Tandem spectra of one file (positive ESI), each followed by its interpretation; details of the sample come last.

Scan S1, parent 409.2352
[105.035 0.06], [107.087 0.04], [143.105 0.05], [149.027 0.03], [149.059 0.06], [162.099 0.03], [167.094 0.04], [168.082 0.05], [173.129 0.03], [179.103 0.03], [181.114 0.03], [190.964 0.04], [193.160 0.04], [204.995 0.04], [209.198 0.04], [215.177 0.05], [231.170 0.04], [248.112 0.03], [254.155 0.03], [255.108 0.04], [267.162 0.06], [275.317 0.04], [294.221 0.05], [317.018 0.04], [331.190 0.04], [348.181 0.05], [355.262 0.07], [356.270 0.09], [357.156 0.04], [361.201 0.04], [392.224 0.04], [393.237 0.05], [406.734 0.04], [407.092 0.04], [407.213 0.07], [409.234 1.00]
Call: The ion is C24H34NaO4+. Another ion of the same compound would help confirm this. Observed at 4.6 min.

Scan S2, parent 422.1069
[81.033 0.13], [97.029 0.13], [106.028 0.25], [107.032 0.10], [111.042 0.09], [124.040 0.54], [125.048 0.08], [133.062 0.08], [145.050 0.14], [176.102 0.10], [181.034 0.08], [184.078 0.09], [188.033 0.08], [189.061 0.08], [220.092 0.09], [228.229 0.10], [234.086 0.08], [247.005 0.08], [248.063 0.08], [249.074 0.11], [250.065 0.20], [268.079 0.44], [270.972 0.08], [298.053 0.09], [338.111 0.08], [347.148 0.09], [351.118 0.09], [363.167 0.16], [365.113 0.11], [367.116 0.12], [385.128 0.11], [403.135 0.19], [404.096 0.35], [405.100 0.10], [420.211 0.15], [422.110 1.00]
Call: Precursor loses H2O to 404.096. Low-mass fragments fit 145.050 C7H5N4+, 97.029 C5H5O2+, 81.033 C5H5O+. Observed at 2.3 min.

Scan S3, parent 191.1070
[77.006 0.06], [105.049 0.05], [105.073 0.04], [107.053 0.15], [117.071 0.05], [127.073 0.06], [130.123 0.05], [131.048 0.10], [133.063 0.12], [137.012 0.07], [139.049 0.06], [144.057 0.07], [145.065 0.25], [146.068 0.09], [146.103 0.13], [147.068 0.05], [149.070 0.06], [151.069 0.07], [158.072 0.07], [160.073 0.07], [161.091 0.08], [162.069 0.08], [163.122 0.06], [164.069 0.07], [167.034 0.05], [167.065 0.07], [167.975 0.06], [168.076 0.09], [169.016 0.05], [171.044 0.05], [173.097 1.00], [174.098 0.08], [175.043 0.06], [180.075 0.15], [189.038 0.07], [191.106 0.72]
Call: Tentative composition C12H15O2+. Possibly formed in the source. Observed at 1.8 min.

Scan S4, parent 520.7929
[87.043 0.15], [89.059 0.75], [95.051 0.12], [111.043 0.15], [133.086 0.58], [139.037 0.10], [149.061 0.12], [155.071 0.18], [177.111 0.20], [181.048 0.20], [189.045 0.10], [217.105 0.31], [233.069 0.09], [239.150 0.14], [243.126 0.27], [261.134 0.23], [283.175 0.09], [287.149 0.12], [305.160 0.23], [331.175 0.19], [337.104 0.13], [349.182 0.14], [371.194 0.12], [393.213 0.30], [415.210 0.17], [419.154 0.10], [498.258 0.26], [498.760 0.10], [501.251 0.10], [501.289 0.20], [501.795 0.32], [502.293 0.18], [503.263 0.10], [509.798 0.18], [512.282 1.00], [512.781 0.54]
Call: Low-mass fragments fit 133.086 C6H13O3+, 89.059 C4H9O2+. Often a marker: 133.086 (polyethylene glycol unit), 89.059 (polyethylene glycol unit); isomers are possible. Observed at 3.0 min.

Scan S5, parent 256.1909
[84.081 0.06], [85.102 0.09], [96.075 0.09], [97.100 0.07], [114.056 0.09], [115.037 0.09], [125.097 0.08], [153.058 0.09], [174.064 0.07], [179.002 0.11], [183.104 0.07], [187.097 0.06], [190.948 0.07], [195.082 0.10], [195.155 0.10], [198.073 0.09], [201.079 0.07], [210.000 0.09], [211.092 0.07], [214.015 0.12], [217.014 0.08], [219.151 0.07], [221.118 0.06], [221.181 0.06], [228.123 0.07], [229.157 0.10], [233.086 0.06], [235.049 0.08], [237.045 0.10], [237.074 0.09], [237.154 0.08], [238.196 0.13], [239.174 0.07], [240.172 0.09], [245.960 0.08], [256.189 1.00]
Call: Tentative composition C14H26NO3+. A better scan would help confirm this. Observed at 2.0 min.

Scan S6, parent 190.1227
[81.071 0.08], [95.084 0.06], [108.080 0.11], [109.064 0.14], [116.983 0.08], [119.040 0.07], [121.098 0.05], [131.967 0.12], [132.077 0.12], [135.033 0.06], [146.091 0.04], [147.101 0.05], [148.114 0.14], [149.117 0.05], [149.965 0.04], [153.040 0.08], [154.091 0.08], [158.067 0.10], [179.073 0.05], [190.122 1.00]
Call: Tentative composition C12H16NO+. A better scan would help confirm this. Observed at 4.3 min.

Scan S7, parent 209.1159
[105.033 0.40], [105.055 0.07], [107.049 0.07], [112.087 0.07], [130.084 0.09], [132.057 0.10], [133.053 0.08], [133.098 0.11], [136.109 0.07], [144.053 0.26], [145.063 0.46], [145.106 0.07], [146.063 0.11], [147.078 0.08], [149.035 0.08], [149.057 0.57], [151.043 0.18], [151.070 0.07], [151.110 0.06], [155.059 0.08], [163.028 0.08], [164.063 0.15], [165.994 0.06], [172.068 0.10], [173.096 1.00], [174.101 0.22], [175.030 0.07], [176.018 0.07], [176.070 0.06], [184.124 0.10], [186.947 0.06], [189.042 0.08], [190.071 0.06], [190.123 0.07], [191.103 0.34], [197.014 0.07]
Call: Precursor loses 2 H2O to 173.096. Low-mass fragments fit 112.087 C5H10N3+, 107.049 C7H7O+, 105.055 C4H9O3+. Observed at 1.8 min.

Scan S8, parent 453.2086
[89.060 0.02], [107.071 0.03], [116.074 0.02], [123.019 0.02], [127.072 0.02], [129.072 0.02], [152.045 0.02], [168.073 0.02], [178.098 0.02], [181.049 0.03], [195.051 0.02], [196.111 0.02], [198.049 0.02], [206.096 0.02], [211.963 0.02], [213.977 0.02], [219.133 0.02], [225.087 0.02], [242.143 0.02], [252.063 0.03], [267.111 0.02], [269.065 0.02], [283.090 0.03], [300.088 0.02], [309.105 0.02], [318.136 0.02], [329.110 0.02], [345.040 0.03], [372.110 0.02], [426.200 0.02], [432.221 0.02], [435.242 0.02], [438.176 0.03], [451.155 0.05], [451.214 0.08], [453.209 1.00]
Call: Low-mass fragments fit 152.045 C6H6N3O2+, 123.019 C5H3N2O2+. Observed at 2.4 min.

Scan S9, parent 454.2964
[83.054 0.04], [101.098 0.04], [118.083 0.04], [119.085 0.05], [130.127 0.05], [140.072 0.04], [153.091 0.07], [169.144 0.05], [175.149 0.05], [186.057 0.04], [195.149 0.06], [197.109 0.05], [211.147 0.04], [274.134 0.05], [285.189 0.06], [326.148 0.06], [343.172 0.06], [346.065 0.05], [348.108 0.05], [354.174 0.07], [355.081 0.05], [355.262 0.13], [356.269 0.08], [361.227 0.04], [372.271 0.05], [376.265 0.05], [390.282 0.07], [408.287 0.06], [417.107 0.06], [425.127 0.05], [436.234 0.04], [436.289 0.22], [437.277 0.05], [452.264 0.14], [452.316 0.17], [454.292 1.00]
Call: Low-mass fragments fit 169.144 C8H17N4+, 153.091 C9H13O2+. Observed at 3.8 min.

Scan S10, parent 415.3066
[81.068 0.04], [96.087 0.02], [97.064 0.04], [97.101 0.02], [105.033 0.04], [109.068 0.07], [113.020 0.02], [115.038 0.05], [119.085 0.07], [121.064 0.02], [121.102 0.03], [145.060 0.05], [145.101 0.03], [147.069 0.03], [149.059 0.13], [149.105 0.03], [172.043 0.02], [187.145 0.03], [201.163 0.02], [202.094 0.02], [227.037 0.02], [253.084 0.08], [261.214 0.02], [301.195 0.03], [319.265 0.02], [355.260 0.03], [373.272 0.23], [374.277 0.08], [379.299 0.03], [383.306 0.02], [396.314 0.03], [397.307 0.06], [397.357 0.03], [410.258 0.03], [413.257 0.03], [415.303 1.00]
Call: Low-mass fragments fit 145.101 C11H13+, 97.101 C7H13+. Observed at 5.8 min.

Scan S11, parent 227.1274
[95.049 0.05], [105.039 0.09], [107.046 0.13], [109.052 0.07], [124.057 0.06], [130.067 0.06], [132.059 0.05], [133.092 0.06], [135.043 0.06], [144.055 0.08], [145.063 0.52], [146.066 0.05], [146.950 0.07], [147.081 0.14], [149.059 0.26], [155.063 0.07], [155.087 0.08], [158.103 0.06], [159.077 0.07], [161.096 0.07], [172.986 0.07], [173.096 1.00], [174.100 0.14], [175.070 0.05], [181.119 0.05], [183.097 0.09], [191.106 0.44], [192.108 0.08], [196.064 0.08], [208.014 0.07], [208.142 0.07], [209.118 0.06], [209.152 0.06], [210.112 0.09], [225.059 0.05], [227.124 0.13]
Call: Tentative composition C12H19O4+. Estimated probability 0.80. Observed at 1.8 min.
Peaks:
- 209.118: C12H17O3+
- 191.106: C12H15O2+
- 173.096: C12H13O+
- 161.096: C11H13O+
- 149.059: C9H9O2+
- 147.081: C10H11O+
- 95.049: C6H7O+

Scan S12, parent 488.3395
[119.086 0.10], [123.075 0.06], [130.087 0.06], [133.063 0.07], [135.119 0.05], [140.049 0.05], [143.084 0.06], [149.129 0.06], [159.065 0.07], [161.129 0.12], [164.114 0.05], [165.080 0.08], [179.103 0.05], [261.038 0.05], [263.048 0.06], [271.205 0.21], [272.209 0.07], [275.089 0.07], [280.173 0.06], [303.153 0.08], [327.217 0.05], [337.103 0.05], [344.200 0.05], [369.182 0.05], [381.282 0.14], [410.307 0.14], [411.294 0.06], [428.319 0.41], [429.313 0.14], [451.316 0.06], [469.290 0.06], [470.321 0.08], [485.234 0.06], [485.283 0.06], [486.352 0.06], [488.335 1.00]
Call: Low-mass fragments fit 159.065 C7H11O4+, 140.049 C10H6N+. Observed at 4.2 min.

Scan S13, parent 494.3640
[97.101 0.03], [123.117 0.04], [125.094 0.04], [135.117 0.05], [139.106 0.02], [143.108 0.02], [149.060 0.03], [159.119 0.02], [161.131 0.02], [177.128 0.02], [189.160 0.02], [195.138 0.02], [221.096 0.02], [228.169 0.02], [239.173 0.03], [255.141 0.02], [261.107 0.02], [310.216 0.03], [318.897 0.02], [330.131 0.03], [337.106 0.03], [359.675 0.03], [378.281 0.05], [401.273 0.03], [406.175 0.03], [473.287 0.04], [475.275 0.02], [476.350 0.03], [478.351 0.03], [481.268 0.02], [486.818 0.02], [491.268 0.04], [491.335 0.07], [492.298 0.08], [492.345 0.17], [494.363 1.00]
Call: Low-mass fragments fit 123.117 C9H15+, 97.101 C7H13+. Observed at 4.7 min.

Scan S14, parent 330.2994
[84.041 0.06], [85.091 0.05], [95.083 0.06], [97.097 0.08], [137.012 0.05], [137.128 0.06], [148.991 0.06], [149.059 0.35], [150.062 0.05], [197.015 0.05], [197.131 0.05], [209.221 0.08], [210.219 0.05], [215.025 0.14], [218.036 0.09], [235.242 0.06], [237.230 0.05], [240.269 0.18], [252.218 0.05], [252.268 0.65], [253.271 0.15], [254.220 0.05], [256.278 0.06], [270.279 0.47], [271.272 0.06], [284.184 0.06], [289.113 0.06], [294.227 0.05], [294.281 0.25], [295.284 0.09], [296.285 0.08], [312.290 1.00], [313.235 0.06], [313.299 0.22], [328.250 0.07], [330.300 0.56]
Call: Precursor loses C2H4O2 to 270.279. Ranked ion formulas (unconfirmed): C19H40NO3+ (score 0.83, explains 36%). Top candidate: [M+H]+ of C19H39NO3. Under C19H40NO3+: main product ions: 312.290 C19H38NO2+, 270.279 C17H36NO+, 252.268 C17H34N+, 240.269 C16H34N+, 235.242 C17H31+. Observed at 6.0 min.

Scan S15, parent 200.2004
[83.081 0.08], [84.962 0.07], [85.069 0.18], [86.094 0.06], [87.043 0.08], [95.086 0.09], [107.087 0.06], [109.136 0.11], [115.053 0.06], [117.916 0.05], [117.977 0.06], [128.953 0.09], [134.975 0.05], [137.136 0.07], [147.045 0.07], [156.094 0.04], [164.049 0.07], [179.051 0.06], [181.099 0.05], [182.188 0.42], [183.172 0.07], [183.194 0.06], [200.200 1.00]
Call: The ion is C12H26NO+. A better scan would help confirm this. Observed at 3.7 min.

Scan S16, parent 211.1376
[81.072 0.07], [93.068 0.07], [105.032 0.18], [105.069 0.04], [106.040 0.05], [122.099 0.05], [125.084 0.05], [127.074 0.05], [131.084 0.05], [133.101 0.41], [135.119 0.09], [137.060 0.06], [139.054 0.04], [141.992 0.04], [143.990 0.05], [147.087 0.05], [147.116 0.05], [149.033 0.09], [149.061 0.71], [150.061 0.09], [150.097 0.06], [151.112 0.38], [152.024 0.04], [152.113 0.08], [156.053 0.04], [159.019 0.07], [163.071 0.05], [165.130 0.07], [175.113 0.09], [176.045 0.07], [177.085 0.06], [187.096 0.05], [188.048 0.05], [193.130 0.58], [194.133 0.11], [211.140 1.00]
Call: No annotation. Observed at 2.5 min.

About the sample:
Organism or sample type: Homo sapiens
Acquired on: maXis
Preparation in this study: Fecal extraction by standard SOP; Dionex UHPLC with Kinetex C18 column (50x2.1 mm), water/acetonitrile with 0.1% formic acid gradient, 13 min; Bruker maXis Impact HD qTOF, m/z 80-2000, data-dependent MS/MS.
Material: feces
Data set: Danone fermentation study
Tags: fecal, fermentation, fermented foods
